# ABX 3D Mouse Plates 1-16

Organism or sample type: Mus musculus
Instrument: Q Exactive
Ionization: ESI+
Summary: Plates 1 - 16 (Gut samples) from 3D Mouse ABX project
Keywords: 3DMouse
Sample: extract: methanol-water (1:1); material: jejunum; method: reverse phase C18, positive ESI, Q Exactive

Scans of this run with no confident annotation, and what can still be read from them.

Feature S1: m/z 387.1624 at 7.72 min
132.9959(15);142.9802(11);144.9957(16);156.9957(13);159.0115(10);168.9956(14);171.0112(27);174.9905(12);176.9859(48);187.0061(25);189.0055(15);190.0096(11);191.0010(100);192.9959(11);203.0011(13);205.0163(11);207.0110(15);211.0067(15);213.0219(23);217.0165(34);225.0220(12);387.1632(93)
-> Probably not a sample metabolite as such: calcium adduct ion, CaC16H31N2O4S+. Confidence 0.79.

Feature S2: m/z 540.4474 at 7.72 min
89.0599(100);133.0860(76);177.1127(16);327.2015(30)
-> Tentatively CCCCCCCCCCCCCCOCCOCCOCCOCCOCCOCCOCCO or a related isomer (C28H58O8, [M+NH4]+). Class: Organooxygen compounds. Confidence 0.61.
Candidates for C28H58O8 [M+NH4]+, with the chance of each: CCCCCCCCCCCCCCOCCOCCOCCOCCOCCOCCOCCO (0.61) | none of these (0.39)
Assigned peaks: m/z 327.2015 C14H31O8+

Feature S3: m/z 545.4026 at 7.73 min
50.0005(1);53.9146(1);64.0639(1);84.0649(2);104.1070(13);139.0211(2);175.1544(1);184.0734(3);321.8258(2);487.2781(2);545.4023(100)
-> Ion formula C28H58NaO8+; adduct and structure open. This ion alone may not settle the call.

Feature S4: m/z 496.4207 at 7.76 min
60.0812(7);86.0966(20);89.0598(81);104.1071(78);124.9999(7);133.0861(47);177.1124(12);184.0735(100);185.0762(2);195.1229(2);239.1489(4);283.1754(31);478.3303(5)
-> By mass alone: 133.0861 C6H13O3+, 104.1071 C5H14NO+, 89.0598 C4H9O2+, 86.0966 C5H12N+, 60.0812 C3H10N+. No confident formula. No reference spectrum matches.

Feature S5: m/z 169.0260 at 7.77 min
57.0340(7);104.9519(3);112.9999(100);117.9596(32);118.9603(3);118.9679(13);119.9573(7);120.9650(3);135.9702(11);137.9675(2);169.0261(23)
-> Ion C4H10O5P+, likely [M+H]+ of C4H9O5P; structure open. Class: Organic phosphoric acids and derivatives. A better scan would help confirm this. Confidence 0.84.
Candidates for C4H9O5P [M+H]+, with the chance of each: methyl oxiran-2-ylmethyl hydrogen phosphate, COP(=O)(O)OCC1CO1 (0.12) | COP1(=O)OCC(O)CO1 (0.03) | none of these (0.85)
Assigned peaks: m/z 57.0340 C3H5O+ | m/z 112.9999 CH6O4P+ loss of C3H4O | m/z 169.0261 C4H10O5P+ precursor

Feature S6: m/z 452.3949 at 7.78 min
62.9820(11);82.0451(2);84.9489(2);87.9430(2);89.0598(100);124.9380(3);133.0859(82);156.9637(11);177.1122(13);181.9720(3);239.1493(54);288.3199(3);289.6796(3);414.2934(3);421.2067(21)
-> Ion C24H54NO6+, likely [M+NH4]+ of C24H50O6; structure open. Confidence 0.77.
Candidates for C24H50O6 [M+NH4]+, with the chance of each: CCCCCCCCCCCCCCOCCOCCOCCOCCOCCO (0.47) | none of these (0.53)
Assigned peaks: m/z 239.1493 C10H23O6+

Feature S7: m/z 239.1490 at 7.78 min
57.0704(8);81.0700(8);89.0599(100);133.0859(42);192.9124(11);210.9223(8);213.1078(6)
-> [M+H]+ of C10H22O6, probably pentaethylene glycol, OCCOCCOCCOCCOCCO. Class: Organooxygen compounds. Confidence 0.86.
Candidates for C10H22O6 [M+H]+, with the chance of each: pentaethylene glycol, OCCOCCOCCOCCOCCO (0.86) | none of these (0.14)
Assigned peaks: m/z 57.0704 C4H9+ | m/z 81.0700 C6H9+ | m/z 89.0599 C4H9O2+ from *CCOCCO | m/z 133.0859 C6H13O3+ from *CCOCCOCCO

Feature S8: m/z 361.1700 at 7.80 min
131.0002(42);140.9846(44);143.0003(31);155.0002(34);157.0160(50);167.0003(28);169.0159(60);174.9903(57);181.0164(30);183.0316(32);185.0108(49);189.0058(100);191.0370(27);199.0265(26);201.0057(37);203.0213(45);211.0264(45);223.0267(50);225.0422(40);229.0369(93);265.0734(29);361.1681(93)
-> Probably not a sample metabolite as such: nickel adduct ion, NiC17H35O2S+. Confidence 0.69.

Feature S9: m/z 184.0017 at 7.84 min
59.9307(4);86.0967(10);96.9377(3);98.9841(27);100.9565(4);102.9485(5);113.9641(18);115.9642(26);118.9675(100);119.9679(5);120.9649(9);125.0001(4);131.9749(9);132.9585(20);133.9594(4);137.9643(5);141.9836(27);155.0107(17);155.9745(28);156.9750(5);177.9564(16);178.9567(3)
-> Likely inorganic or metal-containing ion. Confidence 0.80.

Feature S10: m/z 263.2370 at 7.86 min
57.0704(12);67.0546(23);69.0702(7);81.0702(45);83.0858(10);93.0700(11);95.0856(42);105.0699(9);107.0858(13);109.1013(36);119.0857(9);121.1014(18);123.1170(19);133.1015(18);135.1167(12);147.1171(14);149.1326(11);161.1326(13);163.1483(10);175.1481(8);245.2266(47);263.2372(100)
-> Ion formula C18H31O+; adduct and structure open. Class: Fatty Acyls. Confidence 1.00.
Assigned peaks: m/z 57.0704 C4H9+ | m/z 67.0546 C5H7+ | m/z 69.0702 C5H9+ | m/z 81.0702 C6H9+ | m/z 83.0858 C6H11+ | m/z 93.0700 C7H9+ | m/z 95.0856 C7H11+ | m/z 105.0699 C8H9+ | m/z 107.0858 C8H11+ | m/z 109.1013 C8H13+ | m/z 119.0857 C9H11+ | m/z 121.1014 C9H13+ | m/z 123.1170 C9H15+ | m/z 133.1015 C10H13+ | m/z 135.1167 C10H15+ | m/z 147.1171 C11H15+ | m/z 149.1326 C11H17+ | m/z 161.1326 C12H17+ | m/z 163.1483 C12H19+ | m/z 175.1481 C13H19+ loss of C5H12O | m/z 245.2266 C18H29+ loss of H2O | m/z 263.2372 C18H31O+ precursor

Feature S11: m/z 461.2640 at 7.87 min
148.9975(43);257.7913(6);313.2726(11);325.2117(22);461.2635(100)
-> Ion C21H43NaO7P+, likely [M+Na]+ of C21H43O7P; structure open. Confidence 0.74.
Candidates for C21H43O7P [M+Na]+, with the chance of each: CCCCCCCCCCCCCCCC(=O)OCC(O)COP(=O)(O)OCC (0.40) | CCCCCCCCCCCCCCCC(=O)OCC(O)COP(=O)(OC)OC (0.05) | none of these (0.55)
Assigned peaks: m/z 148.9975 C2H7NaO4P+ | m/z 461.2635 C21H43NaO7P+ precursor

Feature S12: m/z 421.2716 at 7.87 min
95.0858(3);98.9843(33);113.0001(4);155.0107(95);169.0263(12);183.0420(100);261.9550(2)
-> Tentative composition C21H42O6P+. Confidence 0.58.
Assigned peaks: m/z 98.9843 H4O4P+ | m/z 113.0001 CH6O4P+ | m/z 155.0107 C3H8O5P+ | m/z 169.0263 C4H10O5P+ | m/z 183.0420 C5H12O5P+

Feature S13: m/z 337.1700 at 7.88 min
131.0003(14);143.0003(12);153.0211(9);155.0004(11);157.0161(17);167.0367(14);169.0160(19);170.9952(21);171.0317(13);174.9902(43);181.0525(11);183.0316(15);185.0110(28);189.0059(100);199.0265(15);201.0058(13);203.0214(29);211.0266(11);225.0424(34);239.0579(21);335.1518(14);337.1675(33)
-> Probably not a sample metabolite as such: nickel adduct ion, NiC15H35O2S+. Confidence 0.66.

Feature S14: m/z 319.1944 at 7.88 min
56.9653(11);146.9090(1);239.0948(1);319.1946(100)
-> Probably not a sample metabolite as such: calcium adduct ion, CaC18H31O2+. A better scan would help confirm this. Confidence 0.74.

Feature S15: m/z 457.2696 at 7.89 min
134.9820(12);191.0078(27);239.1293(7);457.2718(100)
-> Ion C22H43NaO6P+, likely [M+Na]+ of C22H43O6P; structure open. A better scan would help confirm this. Confidence 0.79.
Assigned peaks: m/z 134.9820 CH5NaO4P+ | m/z 191.0078 C4H9NaO5P+ | m/z 457.2718 C22H43NaO6P+ precursor
